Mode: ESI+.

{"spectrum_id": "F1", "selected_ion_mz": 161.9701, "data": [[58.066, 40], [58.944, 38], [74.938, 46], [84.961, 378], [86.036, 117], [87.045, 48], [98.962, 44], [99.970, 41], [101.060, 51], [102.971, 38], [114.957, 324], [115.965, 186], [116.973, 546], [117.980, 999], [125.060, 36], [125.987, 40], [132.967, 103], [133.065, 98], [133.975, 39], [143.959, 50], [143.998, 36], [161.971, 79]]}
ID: Reads as inorganic or metal-containing ion. Retention time: 411 s.

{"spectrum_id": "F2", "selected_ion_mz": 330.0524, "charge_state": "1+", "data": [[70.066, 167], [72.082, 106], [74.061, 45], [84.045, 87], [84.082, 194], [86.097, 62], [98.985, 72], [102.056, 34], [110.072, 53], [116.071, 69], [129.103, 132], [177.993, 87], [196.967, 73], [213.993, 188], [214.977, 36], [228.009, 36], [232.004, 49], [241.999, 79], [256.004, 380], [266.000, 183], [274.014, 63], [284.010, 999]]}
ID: Neutral losses: C2H6O to 284.010. Small ions: 116.071 C5H10NO2+, 110.072 C5H8N3+, 86.097 C5H12N+, 84.082 C5H10N+, 84.045 C4H6NO+, 72.082 C4H10N+, 70.066 C4H8N+. Possible markers: 84.082 (lysine or pipecolate immonium), 70.066 (proline immonium). No confident formula. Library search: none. Retention time: 411 s.

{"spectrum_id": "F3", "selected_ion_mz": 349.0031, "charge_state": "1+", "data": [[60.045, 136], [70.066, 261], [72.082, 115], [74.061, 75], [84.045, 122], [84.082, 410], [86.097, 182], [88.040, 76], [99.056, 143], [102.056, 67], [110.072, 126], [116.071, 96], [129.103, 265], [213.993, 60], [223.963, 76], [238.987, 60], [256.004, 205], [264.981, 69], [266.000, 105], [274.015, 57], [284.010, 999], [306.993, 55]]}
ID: Small ions: 116.071 C5H10NO2+, 102.056 C4H8NO2+, 99.056 C4H7N2O+, 88.040 C3H6NO2+, 86.097 C5H12N+, 84.082 C5H10N+, 84.045 C4H6NO+, 74.061 C3H8NO+, 72.082 C4H10N+, 70.066 C4H8N+, 60.045 C2H6NO+. Possible markers: 86.097 (leucine or isoleucine immonium), 84.082 (lysine or pipecolate immonium), 70.066 (proline immonium). No confident formula. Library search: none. Retention time: 411 s.

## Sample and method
Organism or sample type: Mus musculus
Mass spectrometer: Q-Exactive
Study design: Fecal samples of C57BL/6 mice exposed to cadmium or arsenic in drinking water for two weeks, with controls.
Sample: method: nanoLC Q-Exactive positive DDA; medium: drinking water; material: feces; strain: C57BL/6; time: 2 weeks exposure
Title: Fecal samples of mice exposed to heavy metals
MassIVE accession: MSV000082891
